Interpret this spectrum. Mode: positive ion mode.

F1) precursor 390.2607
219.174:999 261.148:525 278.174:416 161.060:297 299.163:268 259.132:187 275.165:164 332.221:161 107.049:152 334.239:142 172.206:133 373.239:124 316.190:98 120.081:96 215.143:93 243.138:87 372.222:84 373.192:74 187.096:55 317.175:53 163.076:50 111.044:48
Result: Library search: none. No confident formula. By mass alone: 172.206 C11H26N+, 120.081 C8H10N+. Retention time: 10.0 min.
